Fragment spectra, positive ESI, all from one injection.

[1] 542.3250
strong (>30%): 542.3270 [C28H49NO7P+ precursor] 184.0738 [C5H15NO4P+] 104.1081 [C5H14NO+]
medium (5-30%): 540.3107 482.2341 481.2343 270.1793 185.0792 125.0005 [C2H6O4P+]
weak (<5%): 510.0006 498.4854 335.2645 282.2852 271.1828 258.1078 163.0182 146.9832 105.1103
Identity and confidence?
A weak lead: LPC 20:5, C28H48NO7P, [M+H]+. Confidence 0.66. Retention 459 s.

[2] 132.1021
strong (>30%): 132.1015 [C6H14NO2+ precursor] 86.0969 [C5H12N+ loss of CH2O2]
medium (5-30%): 122.0269 120.0299 87.1017 80.9935
Which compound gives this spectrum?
[M+H]+ of C6H13NO2; a weak lead is Leucine, CC(C)CC(N)C(=O)O or something close to it. Class: Carboxylic acids and derivatives. A better scan would help confirm this. Confidence 0.59. Retention 459 s.
Structure candidates for C6H13NO2 [M+H]+, most likely first: Leucine, CC(C)CC(N)C(=O)O 0.59; Isoleucine, CCC(C)C(N)C(=O)O 0.05; something else 0.36

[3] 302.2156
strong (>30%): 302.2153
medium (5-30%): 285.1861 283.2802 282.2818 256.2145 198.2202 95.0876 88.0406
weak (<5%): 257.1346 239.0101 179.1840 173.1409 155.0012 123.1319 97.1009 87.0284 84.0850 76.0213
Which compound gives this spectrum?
Ion formula probably C16H32NO2S+. A better scan would help confirm this. Retention 464 s.

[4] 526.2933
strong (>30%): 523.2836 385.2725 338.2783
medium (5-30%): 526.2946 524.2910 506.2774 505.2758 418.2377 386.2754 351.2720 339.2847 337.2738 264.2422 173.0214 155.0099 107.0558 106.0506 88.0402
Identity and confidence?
The ion is C27H45NO7P+. Retention 472 s.

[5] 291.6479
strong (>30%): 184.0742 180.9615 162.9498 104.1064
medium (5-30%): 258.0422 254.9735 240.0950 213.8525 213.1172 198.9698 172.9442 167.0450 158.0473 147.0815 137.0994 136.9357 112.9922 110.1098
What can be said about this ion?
Formula: undetermined. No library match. Retention 481 s.

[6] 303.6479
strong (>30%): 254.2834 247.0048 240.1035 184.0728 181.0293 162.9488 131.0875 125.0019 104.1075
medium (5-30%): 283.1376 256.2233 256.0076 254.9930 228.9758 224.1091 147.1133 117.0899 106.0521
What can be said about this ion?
Formula: undetermined. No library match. Retention 481 s.

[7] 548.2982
strong (>30%): 548.2992 [C26H47NO9P+ precursor] 546.3591 364.2937 363.2904 [C23H39O3+] 184.0749 [C5H15NO4P+] 106.0504 [C3H8NO3+]
medium (5-30%): 531.2834 530.2890 [C26H45NO8P+ loss of H2O] 461.2645 443.2570 [C23H40O6P+] 345.2778 289.2512 271.2406 187.1476 173.0202 149.1319 125.0009 [C2H6O4P+] 88.0394 [C3H6NO2+]
Best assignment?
A weak lead: LPS 20:3, C26H46NO9P, [M+H]+. Confidence 0.88. Retention 491 s.

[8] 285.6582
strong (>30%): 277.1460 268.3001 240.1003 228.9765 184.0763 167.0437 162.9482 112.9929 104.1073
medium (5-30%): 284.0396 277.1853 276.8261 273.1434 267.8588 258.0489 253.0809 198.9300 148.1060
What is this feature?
Formula: undetermined. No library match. Retention 493 s.

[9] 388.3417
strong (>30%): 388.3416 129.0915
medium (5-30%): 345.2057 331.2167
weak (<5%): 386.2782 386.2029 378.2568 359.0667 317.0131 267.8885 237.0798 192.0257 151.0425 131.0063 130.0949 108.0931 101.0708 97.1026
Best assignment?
Candidate ion formulas, none certain: C22H46NO4+ 0.16. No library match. Retention 500 s.

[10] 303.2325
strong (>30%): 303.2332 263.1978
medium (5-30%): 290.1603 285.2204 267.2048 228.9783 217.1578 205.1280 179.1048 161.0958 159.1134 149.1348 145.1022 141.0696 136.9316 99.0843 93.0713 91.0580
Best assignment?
The ion is C20H31O2+. Retention 501 s.

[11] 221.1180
strong (>30%): 161.0958 [C11H13O+ loss of C2H4O2]
medium (5-30%): 221.1150 204.1111 203.1063 [C13H15O2+ loss of H2O] 197.0914 194.0870 189.1673 162.0920 161.1315 158.1066 146.0750
weak (<5%): 217.1060 206.0947 195.0679 186.0831 185.1277 133.1008 [C10H13+ loss of C3H4O3] 128.0661
Which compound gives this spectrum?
Likely formula C13H16O3 ([M+H]+, ion C13H17O3+). Confidence 0.81. Retention 507 s.

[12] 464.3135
strong (>30%): 464.3153 [C23H47NO6P+ precursor] 292.3020 [C20H38N+]
medium (5-30%): 310.3078 155.0123
weak (<5%): 447.3161 446.3017 [C23H45NO5P+ loss of H2O] 422.2689 311.3147 294.3074 293.3025 292.2635 [C19H34NO+] 292.2197 173.0221 [C3H10O6P+] 149.1339 142.0236 97.1003 84.0863 83.0873
What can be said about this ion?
A weak lead: LPE O-18:2, C23H46NO6P, [M+H]+. A better scan would help confirm this. Confidence 0.60. Retention 515 s.

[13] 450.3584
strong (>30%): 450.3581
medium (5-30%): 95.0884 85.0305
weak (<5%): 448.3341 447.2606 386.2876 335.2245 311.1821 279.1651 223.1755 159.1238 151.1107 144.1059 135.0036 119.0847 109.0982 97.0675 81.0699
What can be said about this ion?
The ion is C27H48NO4+. Retention 515 s.

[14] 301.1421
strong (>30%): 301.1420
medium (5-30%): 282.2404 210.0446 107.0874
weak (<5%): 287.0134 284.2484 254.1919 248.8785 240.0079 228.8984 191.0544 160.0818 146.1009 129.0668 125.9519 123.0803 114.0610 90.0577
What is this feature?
Ion formula probably C16H22NaO4+. A better scan would help confirm this. Retention 521 s.

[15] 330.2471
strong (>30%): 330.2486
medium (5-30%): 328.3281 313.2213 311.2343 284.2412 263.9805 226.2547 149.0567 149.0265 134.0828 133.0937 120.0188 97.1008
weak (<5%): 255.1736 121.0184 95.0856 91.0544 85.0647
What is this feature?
Ion formula probably C18H36NO2S+. A better scan would help confirm this. Retention 522 s.

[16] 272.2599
strong (>30%): 272.2597 [C16H34NO2+ precursor] 244.2641 [C15H34NO+ loss of CO]
medium (5-30%): 255.2513 254.2500 [C16H32NO+ loss of H2O] 243.1931 200.1431 185.1169 184.1120
weak (<5%): 270.1896 260.9592 245.2686 227.2567 226.2561 201.1511 199.1328 153.1220 135.1201 100.9906
Identity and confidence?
Ion formula probably C16H34NO2+. Confidence 0.82. Retention 526 s.

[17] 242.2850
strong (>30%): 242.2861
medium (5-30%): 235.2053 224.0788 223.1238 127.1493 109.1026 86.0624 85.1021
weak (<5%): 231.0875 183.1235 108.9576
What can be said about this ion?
The ion is C16H36N+. Retention 529 s.

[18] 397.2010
strong (>30%): 397.2019 [C24H29O5+ precursor] 263.1281 [C15H19O4+] 207.1031 [C12H15O3+] 135.0798 119.0855 [C9H11+]
medium (5-30%): 395.2282 337.2038 264.1291 217.1202 208.1026 199.1104 157.1000 149.0950 133.1028 133.0665 129.0543 [C6H9O3+] 111.0396 101.0250
Best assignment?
Ion formula probably C24H29O5+. A better scan would help confirm this. Confidence 0.72. Retention 530 s.

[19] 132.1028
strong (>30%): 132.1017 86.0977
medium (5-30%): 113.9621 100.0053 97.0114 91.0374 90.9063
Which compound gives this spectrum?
Likely formula C6H13NO2 ([M+H]+, ion C6H14NO2+). Retention 553 s.

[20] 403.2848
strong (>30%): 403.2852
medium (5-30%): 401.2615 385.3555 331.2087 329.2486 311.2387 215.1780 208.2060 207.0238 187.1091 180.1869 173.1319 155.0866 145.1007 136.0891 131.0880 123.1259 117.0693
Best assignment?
Fragments with one fitting formula: 155.0866 C12H11+. Formula: undetermined. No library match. Retention 565 s.

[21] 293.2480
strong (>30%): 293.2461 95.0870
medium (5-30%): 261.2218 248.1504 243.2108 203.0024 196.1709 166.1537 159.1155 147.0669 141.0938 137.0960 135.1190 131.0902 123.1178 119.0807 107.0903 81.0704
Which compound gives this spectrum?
Neutral losses: CH4O to 261.2218. Fragments with one fitting formula: 123.1178 C9H15+, 81.0704 C6H9+. Formula: undetermined. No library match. Retention 567 s.

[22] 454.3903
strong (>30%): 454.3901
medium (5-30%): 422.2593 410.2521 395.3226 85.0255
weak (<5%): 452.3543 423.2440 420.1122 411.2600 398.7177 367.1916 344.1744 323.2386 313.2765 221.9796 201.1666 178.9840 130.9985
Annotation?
Ion formula probably C27H52NO4+. A better scan would help confirm this. Retention 572 s.

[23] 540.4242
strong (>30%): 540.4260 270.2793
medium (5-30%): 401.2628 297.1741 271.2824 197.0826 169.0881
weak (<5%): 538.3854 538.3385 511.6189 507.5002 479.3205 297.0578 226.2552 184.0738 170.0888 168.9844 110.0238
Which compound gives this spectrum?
Candidate ion formulas, none certain: C31H58NO6+ 0.51. Top candidate: [M+H]+ of C31H57NO6. If C31H58NO6+: main product ions: 270.2793 C17H36NO+, 226.2552 C15H32N+, 197.0826 C10H13O4+, 110.0238 C5H4NO2+. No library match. Retention 573 s.

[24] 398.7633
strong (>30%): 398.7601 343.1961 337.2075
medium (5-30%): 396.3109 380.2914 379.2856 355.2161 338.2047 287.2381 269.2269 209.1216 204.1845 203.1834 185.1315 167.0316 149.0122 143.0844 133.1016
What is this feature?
Fragments with one fitting formula: 133.1016 C10H13+. Formula: undetermined. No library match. Retention 575 s.

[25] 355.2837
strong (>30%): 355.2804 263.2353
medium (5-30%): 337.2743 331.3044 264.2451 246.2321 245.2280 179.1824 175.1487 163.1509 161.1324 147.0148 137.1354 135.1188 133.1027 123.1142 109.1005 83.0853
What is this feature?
Neutral losses: H2O to 337.2743. Fragments with one fitting formula: 83.0853 C6H11+. Formula: undetermined. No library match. Retention 578 s.

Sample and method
Sample origin: Mus musculus
Acquired on: maXis
Treatment: saline, Streptococcus
Material: placenta
Title: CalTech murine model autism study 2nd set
